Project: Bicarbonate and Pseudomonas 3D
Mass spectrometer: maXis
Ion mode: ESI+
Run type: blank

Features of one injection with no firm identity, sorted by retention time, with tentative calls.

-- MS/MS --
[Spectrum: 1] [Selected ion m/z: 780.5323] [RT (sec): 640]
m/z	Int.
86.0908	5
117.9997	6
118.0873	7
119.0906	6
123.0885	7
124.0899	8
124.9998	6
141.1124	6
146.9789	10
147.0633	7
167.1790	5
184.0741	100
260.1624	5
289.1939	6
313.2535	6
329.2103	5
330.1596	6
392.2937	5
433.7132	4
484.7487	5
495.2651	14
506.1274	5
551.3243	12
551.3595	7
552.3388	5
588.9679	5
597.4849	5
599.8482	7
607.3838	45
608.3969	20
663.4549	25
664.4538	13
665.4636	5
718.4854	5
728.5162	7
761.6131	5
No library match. Formula: undetermined. Fragments with one fitting formula: 167.1790 C12H23+, 118.0873 C5H12NO2+.

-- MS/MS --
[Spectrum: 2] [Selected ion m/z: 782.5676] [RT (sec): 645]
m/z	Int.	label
123.0959	7
124.0852	9
133.0948	6
146.9809	4
153.0536	5	C8H9O3+
184.0736	100
185.0765	12
383.1390	4	C22H24O4P+
495.2547	4
496.3505	4
512.5975	4
516.7510	5
551.3413	5
552.3467	5	C30H51NO6P+
559.0900	8
575.5000	4	C37H67O4+
578.5322	6	C40H68NO+
592.3264	4
599.5277	5
663.4595	9
665.4501	5	C38H66O7P+ (C6H15NO lost)
667.4788	4
780.5424	5
782.5734	18	C44H81NO8P+ (precursor)
Probably PC 36:4, C44H80NO8P, as [M+H]+. (p = 0.74)

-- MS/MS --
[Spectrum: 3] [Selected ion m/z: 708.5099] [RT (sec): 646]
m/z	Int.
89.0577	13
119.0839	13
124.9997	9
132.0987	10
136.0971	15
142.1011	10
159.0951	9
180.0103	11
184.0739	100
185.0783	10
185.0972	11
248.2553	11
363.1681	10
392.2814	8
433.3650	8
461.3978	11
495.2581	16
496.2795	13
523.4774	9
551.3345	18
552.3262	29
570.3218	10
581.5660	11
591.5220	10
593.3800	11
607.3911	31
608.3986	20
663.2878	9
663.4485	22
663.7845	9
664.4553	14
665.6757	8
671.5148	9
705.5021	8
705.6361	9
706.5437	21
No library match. Formula: undetermined. Precursor loses C2H7N to 663.4485. Fragments with one fitting formula: 136.0971 C5H14NO3+.

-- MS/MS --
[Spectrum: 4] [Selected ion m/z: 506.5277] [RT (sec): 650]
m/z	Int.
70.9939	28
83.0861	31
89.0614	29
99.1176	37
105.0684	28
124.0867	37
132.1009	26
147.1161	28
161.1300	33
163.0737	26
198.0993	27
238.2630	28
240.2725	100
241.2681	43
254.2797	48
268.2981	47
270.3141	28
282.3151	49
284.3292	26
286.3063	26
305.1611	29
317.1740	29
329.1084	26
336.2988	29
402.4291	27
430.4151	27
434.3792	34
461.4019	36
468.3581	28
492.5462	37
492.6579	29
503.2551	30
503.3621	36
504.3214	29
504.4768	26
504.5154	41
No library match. Formula: undetermined. Fragments with one fitting formula: 99.1176 C7H15+, 83.0861 C6H11+.

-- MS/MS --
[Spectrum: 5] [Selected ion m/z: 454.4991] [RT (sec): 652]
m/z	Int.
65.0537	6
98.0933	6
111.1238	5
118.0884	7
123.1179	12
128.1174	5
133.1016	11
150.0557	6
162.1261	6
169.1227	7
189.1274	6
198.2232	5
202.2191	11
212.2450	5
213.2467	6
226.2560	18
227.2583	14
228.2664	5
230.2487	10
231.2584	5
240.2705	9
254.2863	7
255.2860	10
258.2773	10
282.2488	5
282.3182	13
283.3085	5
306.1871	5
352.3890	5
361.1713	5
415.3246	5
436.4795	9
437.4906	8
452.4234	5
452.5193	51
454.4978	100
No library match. Formula: undetermined. Fragments with one fitting formula: 133.1016 C10H13+, 128.1174 C6H14N3+.

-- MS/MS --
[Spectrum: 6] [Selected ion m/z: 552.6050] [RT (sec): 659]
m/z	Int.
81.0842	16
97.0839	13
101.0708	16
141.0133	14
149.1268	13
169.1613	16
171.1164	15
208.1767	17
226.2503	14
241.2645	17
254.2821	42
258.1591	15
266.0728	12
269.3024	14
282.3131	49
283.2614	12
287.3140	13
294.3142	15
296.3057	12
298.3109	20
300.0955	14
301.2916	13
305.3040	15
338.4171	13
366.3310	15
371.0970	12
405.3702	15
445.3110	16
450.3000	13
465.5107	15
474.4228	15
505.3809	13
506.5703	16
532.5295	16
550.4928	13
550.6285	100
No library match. Formula: undetermined. Fragments with one fitting formula: 171.1164 C13H15+, 101.0708 C4H9N2O+.

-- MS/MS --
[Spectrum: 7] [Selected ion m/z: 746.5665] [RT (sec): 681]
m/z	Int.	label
125.0870	13
167.1770	14
184.0750	32
185.0765	21
193.1928	15
216.0637	15
236.0937	16
247.2521	18
263.2405	12
265.7690	12
267.2649	16
307.2812	21
314.2794	13
321.2851	13
337.2673	15
338.2866	21
341.3057	30	C21H41O3+
391.3389	13	C22H47O5+
452.2441	12
464.3125	13	C23H47NO6P+
580.5243	12
601.5166	12	C39H69O4+ (C2H12NO4P lost)
602.5380	12
603.5371	100	C39H71O4+ (C2H10NO4P lost)
604.5434	57	C35H75NO4P+ (C6H6O4 lost)
604.6360	21
605.5532	59	C39H73O4+ (C2H8NO4P lost)
606.5569	19
607.5553	18
611.3758	12
615.2600	13
652.4869	19	C34H71NO8P+ (C7H10 lost)
701.4488	15
701.5660	13
743.5329	12
744.3354	15
Tentative composition C41H81NO8P+. Likely class: Glycerophospholipids. (p = 0.86)

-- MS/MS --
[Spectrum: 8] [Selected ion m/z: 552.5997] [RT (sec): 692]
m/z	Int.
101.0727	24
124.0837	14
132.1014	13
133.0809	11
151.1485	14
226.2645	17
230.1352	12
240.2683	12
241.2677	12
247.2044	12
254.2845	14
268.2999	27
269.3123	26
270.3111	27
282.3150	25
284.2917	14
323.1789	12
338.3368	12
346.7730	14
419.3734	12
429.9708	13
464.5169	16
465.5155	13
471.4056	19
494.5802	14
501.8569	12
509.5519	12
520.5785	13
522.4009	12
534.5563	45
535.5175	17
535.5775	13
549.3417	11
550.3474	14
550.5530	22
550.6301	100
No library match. Formula: undetermined. Fragments with one fitting formula: 151.1485 C11H19+.

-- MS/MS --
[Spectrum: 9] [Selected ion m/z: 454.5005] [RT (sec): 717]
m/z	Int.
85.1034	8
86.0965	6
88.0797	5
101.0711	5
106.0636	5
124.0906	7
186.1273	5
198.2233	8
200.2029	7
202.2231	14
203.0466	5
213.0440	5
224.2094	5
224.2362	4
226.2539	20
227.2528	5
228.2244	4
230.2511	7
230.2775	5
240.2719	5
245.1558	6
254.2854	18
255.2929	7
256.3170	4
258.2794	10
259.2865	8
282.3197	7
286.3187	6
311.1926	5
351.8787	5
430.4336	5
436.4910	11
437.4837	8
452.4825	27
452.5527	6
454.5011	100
Tentative composition C30H64NO+. This scan alone may not settle the call.

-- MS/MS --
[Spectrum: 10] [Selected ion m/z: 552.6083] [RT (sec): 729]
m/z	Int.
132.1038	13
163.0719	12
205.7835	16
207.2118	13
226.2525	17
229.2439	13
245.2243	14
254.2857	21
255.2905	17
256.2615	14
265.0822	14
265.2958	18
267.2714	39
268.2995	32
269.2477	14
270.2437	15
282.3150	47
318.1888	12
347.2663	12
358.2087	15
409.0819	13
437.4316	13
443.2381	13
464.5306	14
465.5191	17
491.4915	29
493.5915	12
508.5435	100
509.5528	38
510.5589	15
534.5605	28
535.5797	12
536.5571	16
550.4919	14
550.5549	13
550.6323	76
Tentative composition C37H78NO+.

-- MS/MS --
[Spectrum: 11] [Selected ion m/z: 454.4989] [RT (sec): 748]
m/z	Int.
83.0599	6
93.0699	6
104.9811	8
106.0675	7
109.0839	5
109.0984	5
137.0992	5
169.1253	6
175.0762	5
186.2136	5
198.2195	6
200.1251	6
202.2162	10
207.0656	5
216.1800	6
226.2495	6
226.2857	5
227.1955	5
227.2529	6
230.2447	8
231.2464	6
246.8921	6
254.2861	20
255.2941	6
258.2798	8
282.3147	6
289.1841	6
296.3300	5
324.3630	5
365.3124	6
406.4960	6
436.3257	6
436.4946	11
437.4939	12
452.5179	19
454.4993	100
Tentative composition C30H64NO+.

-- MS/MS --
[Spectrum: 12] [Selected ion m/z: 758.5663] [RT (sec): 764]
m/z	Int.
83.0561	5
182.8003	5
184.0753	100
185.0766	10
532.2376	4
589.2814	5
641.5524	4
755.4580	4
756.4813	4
Likely formula C42H80NO8P ([M+H]+, ion C42H81NO8P+). Likely class: Glycerophospholipids. (p = 0.85)

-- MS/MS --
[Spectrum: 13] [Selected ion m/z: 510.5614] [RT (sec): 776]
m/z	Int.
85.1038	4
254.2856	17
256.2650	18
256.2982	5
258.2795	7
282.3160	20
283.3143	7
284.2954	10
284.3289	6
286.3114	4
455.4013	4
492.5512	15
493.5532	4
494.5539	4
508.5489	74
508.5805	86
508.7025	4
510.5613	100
Ion formula C34H72NO+; adduct and structure open. This scan alone may not settle the call.

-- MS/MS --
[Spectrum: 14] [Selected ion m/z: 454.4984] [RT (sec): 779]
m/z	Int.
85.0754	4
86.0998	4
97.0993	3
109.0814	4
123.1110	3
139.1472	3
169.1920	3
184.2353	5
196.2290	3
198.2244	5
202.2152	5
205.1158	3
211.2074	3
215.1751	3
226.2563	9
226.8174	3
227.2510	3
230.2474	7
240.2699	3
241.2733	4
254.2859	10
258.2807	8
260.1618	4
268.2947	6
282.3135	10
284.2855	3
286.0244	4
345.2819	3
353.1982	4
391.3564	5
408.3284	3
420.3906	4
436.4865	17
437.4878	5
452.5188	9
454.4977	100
Tentative composition C30H64NO+.

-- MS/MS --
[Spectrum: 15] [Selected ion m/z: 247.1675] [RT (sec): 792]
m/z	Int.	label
77.0393	7	C6H5+ (C6H14N6 lost)
83.0597	11	C4H7N2+ (C8H12N4 lost)
84.0438	5
106.0243	5
107.0593	10	C6H7N2+ (C6H12N4 lost)
116.0642	6
119.0753	5
121.0741	7
122.0734	6
123.0737	6
124.0870	100	C6H10N3+ (C6H9N3 lost)
125.0932	20
133.1106	6
148.0842	17
149.0636	5
149.0886	6
149.1510	5
150.1052	10
159.0953	7
160.0671	5
162.1259	6
164.0937	6	C7H10N5+ (C5H9N lost)
165.1140	19	C8H13N4+ (C4H6N2 lost)
167.1326	5
173.0617	6
174.0857	5
187.1123	5
189.1117	5	C10H13N4+ (C2H6N2 lost)
190.0899	5
191.1437	9
201.0933	5
204.1237	5	C10H14N5+ (C2H5N lost)
205.1645	6
216.1446	5
230.1410	6	C12H16N5+ (NH3 lost)
232.1114	5
Tentative composition C12H19N6+. The call may need more than this one scan. (p = 0.76)

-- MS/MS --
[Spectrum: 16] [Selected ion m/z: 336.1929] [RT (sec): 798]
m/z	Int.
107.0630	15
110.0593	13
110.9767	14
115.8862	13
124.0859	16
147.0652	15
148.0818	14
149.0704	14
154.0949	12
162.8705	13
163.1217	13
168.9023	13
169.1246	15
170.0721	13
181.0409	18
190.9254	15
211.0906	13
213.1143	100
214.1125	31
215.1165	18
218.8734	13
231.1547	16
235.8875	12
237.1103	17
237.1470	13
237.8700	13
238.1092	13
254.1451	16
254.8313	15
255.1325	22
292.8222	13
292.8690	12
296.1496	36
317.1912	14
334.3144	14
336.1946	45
Tentative composition C18H22N7+. Some main peaks are unassigned, so the spectrum may be mixed.
